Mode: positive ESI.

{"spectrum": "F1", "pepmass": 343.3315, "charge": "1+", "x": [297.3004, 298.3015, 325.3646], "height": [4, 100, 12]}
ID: Ion formula probably C20H43N2O2+. A better scan would help confirm this. Much of the strong signal is not assigned to this ion. tR 979 s.

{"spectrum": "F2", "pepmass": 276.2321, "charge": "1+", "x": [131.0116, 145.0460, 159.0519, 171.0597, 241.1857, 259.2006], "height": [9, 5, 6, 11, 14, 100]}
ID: Composition C18H30NO+; not identified further. A better scan would help confirm this. Much of the strong signal is not assigned to this ion. tR 989 s.

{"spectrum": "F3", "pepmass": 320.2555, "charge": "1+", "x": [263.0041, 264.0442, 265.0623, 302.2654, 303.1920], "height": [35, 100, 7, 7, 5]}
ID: Ion formula probably C18H35NNaO2+. Another ion of the same compound would help confirm this. Much of the strong signal is not assigned to this ion. tR 931 s.

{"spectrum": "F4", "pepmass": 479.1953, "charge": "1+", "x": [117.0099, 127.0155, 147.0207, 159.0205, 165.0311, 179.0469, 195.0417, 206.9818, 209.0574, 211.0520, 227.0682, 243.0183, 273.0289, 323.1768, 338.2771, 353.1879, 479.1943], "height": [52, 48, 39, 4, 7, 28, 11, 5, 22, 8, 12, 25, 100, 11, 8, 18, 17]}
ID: Ion C21H37O8P2+, likely [M+H]+ of C21H36O8P2; structure open. tR 960 s.
Chance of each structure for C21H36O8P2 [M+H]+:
- 0.13 COP(=O)(OC)OCC1(CO)COP(Oc2ccc(C(C)(C)C)cc2C(C)(C)C)OC1 (in silico)
- 0.87 other
Peak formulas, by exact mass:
- 127.0155 C2H8O4P+
- 147.0207 C5H8O3P+
- 159.0205 C6H8O3P+
- 165.0311 C5H10O4P+
- 179.0469 C6H12O4P+
- 195.0417 C6H12O5P+
- 206.9818 C2H9O7P2+
- 209.0574 C7H14O5P+
- 211.0520 C10H12O3P+
- 243.0183 C6H13O6P2+
- 273.0289 C7H15O7P2+
- 323.1768 C18H28O3P+
- 353.1879 C19H30O4P+
- 479.1943 C21H37O8P2+ precursor

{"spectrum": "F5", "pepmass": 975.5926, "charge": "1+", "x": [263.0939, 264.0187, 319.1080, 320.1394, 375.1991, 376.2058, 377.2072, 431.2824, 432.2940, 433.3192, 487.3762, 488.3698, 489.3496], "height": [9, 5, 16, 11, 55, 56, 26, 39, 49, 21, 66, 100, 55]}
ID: Ion formula probably C58H87O8P2+. What was isolated is the M+2 isotope of that ion. tR 944 s.

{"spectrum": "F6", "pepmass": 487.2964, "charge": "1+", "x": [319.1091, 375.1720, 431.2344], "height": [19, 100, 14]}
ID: Tentatively CC(C)(C)c1cc2c(c(C(C)(C)C)c1)OP(=O)(O)Oc1c(cc(C(C)(C)C)cc1C(C)(C)C)C2 (C29H43O4P, [M+H]+). Class: Organic phosphoric acids and derivatives. tR 949 s.
Chance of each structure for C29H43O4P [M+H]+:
- 0.54 CC(C)(C)c1cc2c(c(C(C)(C)C)c1)OP(=O)(O)Oc1c(cc(C(C)(C)C)cc1C(C)(C)C)C2
- 0.04 CC(C)(C)c1ccc2c(C(C)(C)C)c1Cc1c(C(C)(C)C)ccc(c1C(C)(C)C)OP(=O)(O)O2
- 0.04 COP1(=O)Oc2c(cc(C(C)(C)C)cc2C(C)(C)C)-c2cc(C(C)(C)C)cc(C(C)(C)C)c2O1
- 0.04 CC(C)(C)c1cc2c(c(C(C)(C)C)c1)Cc1c(cc(C(C)(C)C)cc1C(C)(C)C)OP(=O)(O)O2
- 0.34 other
Peak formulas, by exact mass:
- 319.1091 C17H20O4P+
- 375.1720 C21H28O4P+
- 431.2344 C25H36O4P+

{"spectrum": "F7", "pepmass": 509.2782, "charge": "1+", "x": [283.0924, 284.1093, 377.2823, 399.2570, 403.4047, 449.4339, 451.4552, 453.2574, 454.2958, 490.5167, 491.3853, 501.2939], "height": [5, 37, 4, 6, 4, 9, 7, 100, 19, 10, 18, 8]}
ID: Ion formula probably C29H43NaO4P+. Another ion of the same compound would help confirm this. tR 904 s.

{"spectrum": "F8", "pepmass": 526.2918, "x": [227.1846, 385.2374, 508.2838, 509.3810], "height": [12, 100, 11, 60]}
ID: Tentatively the lipid LPE 22:6 (C27H44NO7P, [M+H]+). A better scan would help confirm this. tR 933 s.
Peak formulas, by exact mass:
- 385.2374 C24H33O4+
- 508.2838 C27H43NO6P+

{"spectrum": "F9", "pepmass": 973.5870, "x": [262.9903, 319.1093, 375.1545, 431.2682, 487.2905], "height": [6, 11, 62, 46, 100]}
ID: Ion formula probably C58H87O8P2+. A better scan would help confirm this. tR 940 s.
Chance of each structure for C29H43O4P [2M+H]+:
- 0.30 CC(C)(C)c1cc2c(c(C(C)(C)C)c1)OP(=O)(O)Oc1c(cc(C(C)(C)C)cc1C(C)(C)C)C2
- 0.70 other
Peak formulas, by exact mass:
- 319.1093 C17H20O4P+
- 431.2682 C19H45O6P2+

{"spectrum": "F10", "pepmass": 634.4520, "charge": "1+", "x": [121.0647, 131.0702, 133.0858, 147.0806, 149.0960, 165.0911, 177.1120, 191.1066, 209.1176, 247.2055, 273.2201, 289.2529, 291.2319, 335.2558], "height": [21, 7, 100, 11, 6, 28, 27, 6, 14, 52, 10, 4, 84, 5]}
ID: Tentatively Nonoxynol-9, CCCCCCCCCc1ccc(OCCOCCOCCOCCOCCOCCOCCOCCOCCO)cc1 (C33H60O10, [M+NH4]+). Class: Phenol ethers. tR 965 s.
Chance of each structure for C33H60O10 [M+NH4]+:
- 0.66 Nonoxynol-9, CCCCCCCCCc1ccc(OCCOCCOCCOCCOCCOCCOCCOCCOCCO)cc1
- 0.06 CCC(C)CC(C)(CC)c1ccc(OCCOCCOCCOCCOCCOCCOCCOCCOCCO)cc1
- 0.05 CCC(C)CCC(CC)c1ccc(OCCOCCOCCOCCOCCOCCOCCOCCOCCO)cc1
- 0.04 CCCCCCC(C)(C)c1ccc(OCCOCCOCCOCCOCCOCCOCCOCCOCCO)cc1
- 0.19 other
Peak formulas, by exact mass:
- 121.0647 C8H9O+
- 131.0702 C6H11O3+
- 133.0858 C6H13O3+
- 147.0806 C10H11O+
- 149.0960 C10H13O+
- 165.0911 C10H13O2+
- 177.1120 C8H17O4+
- 191.1066 C12H15O2+
- 209.1176 C12H17O3+
- 247.2055 C17H27O+
- 273.2201 C19H29O+
- 289.2529 C20H33O+
- 291.2319 C19H31O2+

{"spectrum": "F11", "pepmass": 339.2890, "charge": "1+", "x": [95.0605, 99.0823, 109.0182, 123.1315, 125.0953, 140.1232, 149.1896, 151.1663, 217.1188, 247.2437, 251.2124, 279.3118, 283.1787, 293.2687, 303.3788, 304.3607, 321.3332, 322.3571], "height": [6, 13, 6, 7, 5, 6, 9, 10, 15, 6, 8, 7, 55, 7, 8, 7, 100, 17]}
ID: Composition C21H39O3+; not identified further. A better scan would help confirm this. Much of the strong signal is not assigned to this ion. tR 985 s.

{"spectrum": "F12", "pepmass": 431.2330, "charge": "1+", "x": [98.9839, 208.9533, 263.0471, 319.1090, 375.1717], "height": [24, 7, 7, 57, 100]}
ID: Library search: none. Candidate ion formulas, none certain: C25H36O4P+ (score 0.19, explains 72%). Precursor loses C4H8 to 375.1717. tR 907 s.

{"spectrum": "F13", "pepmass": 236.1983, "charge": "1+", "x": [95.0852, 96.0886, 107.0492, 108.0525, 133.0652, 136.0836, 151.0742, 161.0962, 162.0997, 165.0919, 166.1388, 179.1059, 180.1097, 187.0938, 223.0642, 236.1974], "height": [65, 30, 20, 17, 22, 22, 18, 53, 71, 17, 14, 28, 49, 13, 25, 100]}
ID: Ion formula probably C13H27NNaO+. Another ion of the same compound would help confirm this. tR 974 s.

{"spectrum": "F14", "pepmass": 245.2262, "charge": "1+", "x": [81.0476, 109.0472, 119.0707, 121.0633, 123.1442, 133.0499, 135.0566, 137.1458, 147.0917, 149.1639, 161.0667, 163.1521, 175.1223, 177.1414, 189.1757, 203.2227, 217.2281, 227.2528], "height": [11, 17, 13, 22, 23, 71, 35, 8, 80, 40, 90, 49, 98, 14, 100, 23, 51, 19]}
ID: Composition C18H29+; not identified further. A better scan would help confirm this. Much of the strong signal is not assigned to this ion. tR 980 s.

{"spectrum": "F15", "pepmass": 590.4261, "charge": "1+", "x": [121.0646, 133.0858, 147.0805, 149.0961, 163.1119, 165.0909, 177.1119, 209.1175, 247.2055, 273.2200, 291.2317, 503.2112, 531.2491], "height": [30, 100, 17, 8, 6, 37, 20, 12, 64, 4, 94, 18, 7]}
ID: [M+NH4]+ of C31H56O9; a weak lead is CCCCCCCCCc1ccc(OCCOCCOCCOCCOCCOCCOCCOCCO)cc1 or something close to it. Class: Phenol ethers. tR 963 s.
Chance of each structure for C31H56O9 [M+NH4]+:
- 0.40 CCCCCCCCCc1ccc(OCCOCCOCCOCCOCCOCCOCCOCCO)cc1
- 0.08 CCCCCCC(C)(C)c1ccc(OCCOCCOCCOCCOCCOCCOCCOCCO)cc1
- 0.04 CCCCC(CCCC)c1ccc(OCCOCCOCCOCCOCCOCCOCCOCCO)cc1
- 0.04 CCC(C)CCC(CC)c1ccc(OCCOCCOCCOCCOCCOCCOCCOCCO)cc1
- 0.44 other
Peak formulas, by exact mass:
- 121.0646 C8H9O+
- 147.0805 C10H11O+
- 149.0961 C10H13O+
- 163.1119 C11H15O+
- 165.0909 C10H13O2+
- 209.1175 C12H17O3+
- 247.2055 C17H27O+
- 291.2317 C19H31O2+

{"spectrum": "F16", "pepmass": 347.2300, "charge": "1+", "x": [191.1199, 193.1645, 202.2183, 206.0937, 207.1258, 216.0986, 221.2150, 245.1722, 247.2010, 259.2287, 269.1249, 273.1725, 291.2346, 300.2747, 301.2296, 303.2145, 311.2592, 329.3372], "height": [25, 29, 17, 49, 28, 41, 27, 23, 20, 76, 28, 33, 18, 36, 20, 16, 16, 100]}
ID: Composition C18H32N2NaO3+; not identified further. A better scan would help confirm this. tR 967 s.

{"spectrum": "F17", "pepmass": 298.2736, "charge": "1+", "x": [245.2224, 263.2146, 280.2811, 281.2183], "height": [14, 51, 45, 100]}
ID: Ion formula probably C18H36NO2+. Much of the strong signal is not assigned to this ion. tR 970 s.

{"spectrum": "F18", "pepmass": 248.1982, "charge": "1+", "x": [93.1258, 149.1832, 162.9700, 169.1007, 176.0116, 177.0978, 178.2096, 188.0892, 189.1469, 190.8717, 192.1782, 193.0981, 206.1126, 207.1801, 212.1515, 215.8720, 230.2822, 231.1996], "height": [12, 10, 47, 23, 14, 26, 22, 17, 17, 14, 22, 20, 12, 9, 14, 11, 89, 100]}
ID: Ion formula probably C14H27NNaO+. Another ion of the same compound would help confirm this. Much of the strong signal is not assigned to this ion. tR 930 s.

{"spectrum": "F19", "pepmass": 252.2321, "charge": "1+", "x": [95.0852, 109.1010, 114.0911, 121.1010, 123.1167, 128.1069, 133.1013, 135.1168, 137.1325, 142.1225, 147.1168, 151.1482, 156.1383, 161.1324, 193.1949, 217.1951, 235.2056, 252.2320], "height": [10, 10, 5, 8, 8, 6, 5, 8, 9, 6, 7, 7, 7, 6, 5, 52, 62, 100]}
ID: Ion C16H30NO+, likely [M+H]+ of C16H29NO; structure open. Class: Fatty Acyls. tR 986 s.
Peak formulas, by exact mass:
- 95.0852 C7H11+
- 109.1010 C8H13+
- 114.0911 C6H12NO+
- 121.1010 C9H13+
- 123.1167 C9H15+
- 128.1069 C7H14NO+
- 133.1013 C10H13+
- 135.1168 C10H15+
- 137.1325 C10H17+
- 142.1225 C8H16NO+
- 151.1482 C11H19+
- 156.1383 C9H18NO+
- 193.1949 C14H25+
- 217.1951 C16H25+
- 235.2056 C16H27O+
- 252.2320 C16H30NO+ precursor

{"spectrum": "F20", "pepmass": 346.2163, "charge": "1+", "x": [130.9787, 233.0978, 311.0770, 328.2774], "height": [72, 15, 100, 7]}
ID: Ion formula probably C24H28NO+. A better scan would help confirm this. Much of the strong signal is not assigned to this ion. tR 983 s.

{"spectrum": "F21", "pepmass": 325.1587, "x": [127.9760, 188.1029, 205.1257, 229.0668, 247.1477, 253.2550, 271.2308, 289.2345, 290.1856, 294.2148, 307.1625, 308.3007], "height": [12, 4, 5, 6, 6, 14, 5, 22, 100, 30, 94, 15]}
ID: Ion formula probably C24H21O+. A better scan would help confirm this. Much of the strong signal is not assigned to this ion. tR 914 s.

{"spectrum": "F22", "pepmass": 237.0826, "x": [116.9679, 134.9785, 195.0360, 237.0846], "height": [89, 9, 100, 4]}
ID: Likely calcium adduct ion: CaC8H21O3S+. tR 905 s.

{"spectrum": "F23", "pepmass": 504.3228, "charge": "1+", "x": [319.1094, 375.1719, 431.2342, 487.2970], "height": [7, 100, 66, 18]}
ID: Ion formula probably C29H47NO4P+. tR 948 s.
Chance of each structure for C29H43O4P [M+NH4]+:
- 0.47 CC(C)(C)c1cc2c(c(C(C)(C)C)c1)OP(=O)(O)Oc1c(cc(C(C)(C)C)cc1C(C)(C)C)C2
- 0.53 other
Peak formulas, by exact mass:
- 319.1094 C17H20O4P+
- 375.1719 C21H28O4P+
- 431.2342 C25H36O4P+
- 487.2970 C29H44O4P+

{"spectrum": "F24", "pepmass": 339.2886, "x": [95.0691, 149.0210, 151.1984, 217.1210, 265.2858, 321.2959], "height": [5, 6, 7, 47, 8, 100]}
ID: Composition C21H39O3+; not identified further. A better scan would help confirm this. Much of the strong signal is not assigned to this ion. tR 916 s.

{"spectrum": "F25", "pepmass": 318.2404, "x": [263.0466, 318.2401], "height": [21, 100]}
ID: Composition C18H33NNaO2+; not identified further. Another ion of the same compound would help confirm this. tR 916 s.

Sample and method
Species: Homo sapiens
Instrument: LTQ Orbitrap Velos
Sample metadata: method: lipidomics, positive mode; material: Calu-3 2B4 cells; treatment: icMERS-CoV infection; time: 3 hours
Data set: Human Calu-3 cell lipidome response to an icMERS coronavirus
